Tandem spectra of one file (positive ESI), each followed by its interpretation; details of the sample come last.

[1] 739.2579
203.032 1 (C9H8NaO4+)
204.040 1
279.085 2 (C12H16NaO6+)
361.127 3 (C17H22NaO7+)
394.138 1
407.149 1 (C22H24NaO6+)
409.126 1
421.122 1 (C13H25O15+)
439.137 3
483.167 1 (C26H27O9+)
485.181 3 (C24H30NaO9+)
495.168 2 (C27H27O9+)
496.172 1
499.160 3 (C24H28NaO10+)
513.175 10 (C25H30NaO10+)
514.182 6
515.188 2
739.259 100 (C36H44NaO15+ precursor)
Which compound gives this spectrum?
Ion C36H44NaO15+, likely [M+Na]+ of C36H44O15; structure open. Retention 14.5 min.

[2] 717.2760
103.055 10 (C8H7+)
107.050 8 (C7H7O+)
131.050 17 (C9H7O+)
137.060 14 (C8H9O2+)
153.054 7 (C8H9O3+)
163.076 17 (C10H11O2+)
167.071 46 (C9H11O3+)
181.050 100 (C9H9O4+)
182.053 7
191.071 68 (C11H11O3+)
192.074 9
207.066 9 (C11H11O4+)
225.076 34 (C11H13O5+)
255.087 10 (C12H15O6+)
399.143 10
459.164 7
491.194 31 (C25H31O10+)
492.194 10
Best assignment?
Ion formula probably C36H45O15+. Retention 14.5 min.

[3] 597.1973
65.039 11 (C5H5+)
107.049 8 (C7H7O+)
110.037 11 (C6H6O2+•)
111.045 34 (C6H7O2+)
121.029 16 (C7H5O2+)
125.060 19 (C7H9O2+)
151.040 43 (C8H7O3+)
153.055 100 (C8H9O3+)
154.058 7
261.076 10
283.097 16 (C17H15O4+)
296.069 15 (C17H12O5+•)
311.093 16 (C18H15O5+)
339.088 67 (C19H15O6+)
340.092 15
371.114 81 (C20H19O7+)
372.118 18
401.125 21 (C21H21O8+)
Annotation?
Ion formula probably C31H33O12+. Retention 14.5 min.

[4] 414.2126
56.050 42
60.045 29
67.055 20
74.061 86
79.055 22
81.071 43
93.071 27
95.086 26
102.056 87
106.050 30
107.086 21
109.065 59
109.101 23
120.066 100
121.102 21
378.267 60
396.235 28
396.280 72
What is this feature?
By mass alone: 121.102 C9H13+, 120.066 C4H10NO3+, 109.101 C8H13+, 109.065 C7H9O+, 107.086 C8H11+, 106.050 C3H8NO3+, 102.056 C4H8NO2+, 95.086 C7H11+, 93.071 C7H9+, 81.071 C6H9+, 79.055 C6H7+, 74.061 C3H8NO+, 67.055 C5H7+. Ranked ion formulas (unconfirmed): C20H32NO8+ 0.44. Retention 14.5 min.

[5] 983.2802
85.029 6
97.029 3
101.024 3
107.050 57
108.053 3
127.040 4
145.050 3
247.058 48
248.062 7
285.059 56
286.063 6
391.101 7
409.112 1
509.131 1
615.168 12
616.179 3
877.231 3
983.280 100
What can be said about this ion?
By mass alone: 127.040 C6H7O3+, 107.050 C7H7O+, 97.029 C5H5O2+, 85.029 C4H5O2+. Retention 14.5 min.

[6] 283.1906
67.055 12 (C5H7+)
81.034 14 (C5H5O+)
81.071 23 (C6H9+)
89.060 38
93.071 15 (C7H9+)
95.086 31 (C7H11+)
105.070 16 (C8H9+)
107.050 26 (C7H7O+)
109.102 21 (C8H13+)
114.962 34
121.029 100 (C7H5O2+)
122.032 21
133.086 17
147.044 14 (C9H7O2+)
163.039 16
265.181 15 (C16H25O3+ (loss of H2O))
265.216 15
283.190 14 (C16H27O4+ precursor)
Annotation?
Ion C16H27O4+, likely [M+H]+ of C16H26O4; structure open. Retention 14.5 min.

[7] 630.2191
69.034 2
81.034 4 (C5H5O+)
85.029 4 (C4H5O2+)
95.050 2
95.086 3
97.029 5 (C5H5O2+)
107.050 23 (C7H7O+)
109.029 3
121.029 100 (C7H5O2+)
122.032 7
127.039 3
139.039 21 (C7H7O3+)
225.222 2
265.071 11 (C13H13O6+)
266.075 2
271.228 6
283.082 45 (C13H15O7+)
284.085 6
Identity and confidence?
Ion C31H36NO13+, likely [M+NH4]+ of C31H32O13; structure open. Retention 14.5 min.

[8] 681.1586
94.104 6
107.050 8 (C7H7O+)
107.843 6
121.029 15 (C7H5O2+)
127.039 10 (C6H7O3+)
137.060 100 (C8H9O2+)
175.016 7 (C8H8KO2+)
205.047 63
212.771 6
332.872 7
359.144 6 (C22H24KO2+)
457.155 7
634.310 7
What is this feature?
Ion C32H34KO14+, likely [M+K]+ of C32H34O14; structure open. Another ion of the same compound would help confirm this. Retention 14.5 min.

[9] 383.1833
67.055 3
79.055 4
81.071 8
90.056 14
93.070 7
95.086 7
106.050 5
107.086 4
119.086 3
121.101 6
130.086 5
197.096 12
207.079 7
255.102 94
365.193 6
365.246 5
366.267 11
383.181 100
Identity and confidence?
By mass alone: 95.086 C7H11+, 93.070 C7H9+, 90.056 C3H8NO2+, 81.071 C6H9+. Retention 14.5 min.

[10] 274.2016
67.055 26 (C5H7+)
69.071 20 (C5H9+)
81.071 29 (C6H9+)
83.086 25 (C6H11+)
91.055 29 (C7H7+)
93.070 32 (C7H9+)
95.086 56 (C7H11+)
105.071 100 (C8H9+)
107.086 21 (C8H11+)
109.102 19 (C8H13+)
119.086 22 (C9H11+)
131.086 67 (C10H11+)
133.065 26 (C9H9O+)
133.102 75 (C10H13+)
145.101 32 (C11H13+)
147.117 72 (C11H15+)
159.116 19
257.189 21
What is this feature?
Ion formula probably C14H28NO4+. Retention 14.5 min.

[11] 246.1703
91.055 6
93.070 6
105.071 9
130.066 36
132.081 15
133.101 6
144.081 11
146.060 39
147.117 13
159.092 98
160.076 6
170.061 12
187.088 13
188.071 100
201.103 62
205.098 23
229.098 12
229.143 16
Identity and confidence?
Ion formula probably C12H24NO4+. Some main peaks are unassigned, so the spectrum may be mixed. Retention 14.5 min.

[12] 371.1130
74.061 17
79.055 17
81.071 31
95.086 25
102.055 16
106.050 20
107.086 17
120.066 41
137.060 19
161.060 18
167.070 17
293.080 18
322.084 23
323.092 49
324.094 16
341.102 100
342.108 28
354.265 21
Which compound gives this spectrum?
Ion C20H19O7+, likely [M+H]+ of C20H18O7; structure open. Retention 14.5 min.

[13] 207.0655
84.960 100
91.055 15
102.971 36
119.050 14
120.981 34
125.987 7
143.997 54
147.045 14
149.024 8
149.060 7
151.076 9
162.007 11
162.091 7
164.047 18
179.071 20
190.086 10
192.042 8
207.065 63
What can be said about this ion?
Composition C11H11O4+; not identified further. Some main peaks are unassigned, so the spectrum may be mixed. Retention 14.5 min.

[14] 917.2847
77.943 1
107.050 2 (C7H7O+)
117.034 3 (C8H5O+)
119.049 1 (C8H7O+)
137.060 14 (C8H9O2+)
138.063 1
145.028 12 (C9H5O2+)
159.042 5 (C8H8NaO2+)
177.055 28 (C10H9O3+)
178.058 2
247.058 15 (C11H12NaO5+)
329.261 1
425.153 1
557.165 27 (C26H30NaO12+)
558.171 3
734.612 2
781.245 3
917.284 100 (C45H50NaO19+ precursor)
What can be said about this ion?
Ion C45H50NaO19+, likely [M+Na]+ of C45H50O19; structure open. Another ion of the same compound would help confirm this. Retention 14.5 min.

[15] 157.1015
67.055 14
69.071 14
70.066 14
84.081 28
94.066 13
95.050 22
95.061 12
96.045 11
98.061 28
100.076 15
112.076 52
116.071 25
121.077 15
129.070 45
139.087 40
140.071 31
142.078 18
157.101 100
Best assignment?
Losses from the precursor: C2H4 to 129.070. By mass alone: 129.070 C10H9+. Retention 14.5 min.

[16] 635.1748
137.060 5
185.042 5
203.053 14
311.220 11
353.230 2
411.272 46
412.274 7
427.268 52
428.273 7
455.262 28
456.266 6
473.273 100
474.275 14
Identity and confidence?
Composition C31H32NaO13+; not identified further. Another ion of the same compound would help confirm this. Retention 14.6 min.

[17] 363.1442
91.055 4 (C7H7+)
93.071 8 (C7H9+)
103.055 3
121.065 26 (C8H9O+)
122.069 3
149.060 9 (C9H9O2+)
165.092 4
166.063 3
177.055 28 (C10H9O3+)
178.059 4
181.050 28 (C9H9O4+)
181.086 100 (C10H13O3+)
182.054 3
182.090 14
209.081 11 (C11H13O4+)
363.144 18 (C19H23O7+ precursor)
What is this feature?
Tentatively 1,2-bis(4-hydroxy-3,5-dimethoxyphenyl)propan-1-one, COc1cc(C(=O)C(C)c2cc(OC)c(O)c(OC)c2)cc(OC)c1O (C19H22O7, [M+H]+). Retention 14.6 min.
Possible structures for C19H22O7 [M+H]+ (probability): 1,2-bis(4-hydroxy-3,5-dimethoxyphenyl)propan-1-one, COc1cc(C(=O)C(C)c2cc(OC)c(O)c(OC)c2)cc(OC)c1O, p=63%; other, p=37%

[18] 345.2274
81.071 18 (C6H9+)
90.056 30
93.071 13 (C7H9+)
95.086 14 (C7H11+)
107.050 64 (C7H7O+)
109.065 22 (C7H9O+)
111.045 14 (C6H7O2+)
123.081 18 (C8H11O+)
137.060 100 (C8H9O2+)
138.063 13
139.039 24 (C7H7O3+)
149.096 13 (C10H13O+)
291.196 73 (C18H27O3+ (loss of 3 H2O))
292.200 18
309.207 15 (C18H29O4+ (loss of 2 H2O))
310.238 18
328.249 12
345.226 25 (C18H33O6+ precursor)
Which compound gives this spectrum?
Ion C18H33O6+, likely [M+H]+ of C18H32O6; structure open. Retention 14.6 min.

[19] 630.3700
67.055 14 (C5H7+)
69.071 16 (C5H9+)
81.071 26 (C6H9+)
83.086 17 (C6H11+)
85.029 23 (C4H5O2+)
95.086 58 (C7H11+)
97.102 14 (C7H13+)
109.102 34 (C8H13+)
123.117 19 (C9H15+)
137.133 13 (C10H17+)
151.039 15 (C8H7O3+)
191.071 18 (C11H11O3+)
207.211 22 (C15H27+)
225.222 45 (C15H29O+)
271.227 100 (C16H31O3+)
272.231 21
289.238 24 (C16H33O4+)
387.145 22
Annotation?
Ion C28H56NO14+, likely [M+NH4]+ of C28H52O14; structure open. Another ion of the same compound would help confirm this. Retention 14.6 min.

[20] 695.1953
50.924 3
69.030 5
95.017 4
107.049 7 (C7H7O+)
137.060 54 (C8H9O2+)
151.039 58 (C8H7O3+)
159.042 7 (C8H8NaO2+)
176.960 5
247.058 47
283.276 5
321.775 6
352.039 5
695.195 100 (C33H36NaO15+ precursor)
Which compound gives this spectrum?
Ion C33H36NaO15+, likely [M+Na]+ of C33H36O15; structure open. Class: Tannins. Another ion of the same compound would help confirm this. Retention 14.6 min.

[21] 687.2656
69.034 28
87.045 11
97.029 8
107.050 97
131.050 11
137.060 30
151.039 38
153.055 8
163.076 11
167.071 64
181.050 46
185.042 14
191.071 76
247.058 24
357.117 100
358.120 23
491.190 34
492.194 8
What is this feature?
By mass alone: 153.055 C8H9O3+, 107.050 C7H7O+, 97.029 C5H5O2+, 87.045 C4H7O2+, 69.034 C4H5O+. Retention 14.6 min.

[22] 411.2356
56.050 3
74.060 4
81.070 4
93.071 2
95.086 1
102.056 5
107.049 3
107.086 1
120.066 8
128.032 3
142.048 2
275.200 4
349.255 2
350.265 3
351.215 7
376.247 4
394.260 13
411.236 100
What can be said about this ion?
Ion C20H36NaO7+, likely [M+Na]+ of C20H36O7; structure open. Retention 14.6 min.

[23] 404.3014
67.055 13 (C5H7+)
81.071 16 (C6H9+)
90.056 68 (C3H8NO2+)
95.086 14 (C7H11+)
107.050 15 (C7H7O+)
137.060 45 (C8H9O2+)
151.039 51 (C8H7O3+)
167.071 48 (C9H11O3+)
181.050 100 (C9H9O4+)
189.091 11 (C12H13O2+)
203.071 20
233.081 50
263.092 17
357.135 15
368.281 30 (C21H38NO4+ (loss of 2 H2O))
369.135 10
386.292 23 (C21H40NO5+ (loss of H2O))
387.145 52
Identity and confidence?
Ion C21H42NO6+, likely [M+H]+ of C21H41NO6; structure open. Retention 14.6 min.

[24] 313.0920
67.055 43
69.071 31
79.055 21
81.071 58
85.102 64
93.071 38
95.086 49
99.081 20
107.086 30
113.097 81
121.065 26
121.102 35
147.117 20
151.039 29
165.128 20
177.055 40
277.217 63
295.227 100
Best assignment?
Losses from the precursor: C6H10O5 to 151.039. By mass alone: 151.039 C8H7O3+, 121.102 C9H13+, 121.065 C8H9O+, 113.097 C7H13O+, 107.086 C8H11+, 99.081 C6H11O+, 95.086 C7H11+, 93.071 C7H9+, 85.102 C6H13+, 81.071 C6H9+, 79.055 C6H7+, 69.071 C5H9+. Retention 14.6 min.

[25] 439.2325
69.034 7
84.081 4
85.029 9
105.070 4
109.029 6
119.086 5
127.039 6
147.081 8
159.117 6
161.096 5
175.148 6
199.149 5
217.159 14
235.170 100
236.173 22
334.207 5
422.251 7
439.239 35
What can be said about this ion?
By mass alone: 159.117 C12H15+, 147.081 C10H11O+, 127.039 C6H7O3+, 109.029 C6H5O2+, 85.029 C4H5O2+. Retention 14.6 min.

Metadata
Sample origin: Cyrtopodium glutiniferum
Acquired on: Q Exactive Plus
Study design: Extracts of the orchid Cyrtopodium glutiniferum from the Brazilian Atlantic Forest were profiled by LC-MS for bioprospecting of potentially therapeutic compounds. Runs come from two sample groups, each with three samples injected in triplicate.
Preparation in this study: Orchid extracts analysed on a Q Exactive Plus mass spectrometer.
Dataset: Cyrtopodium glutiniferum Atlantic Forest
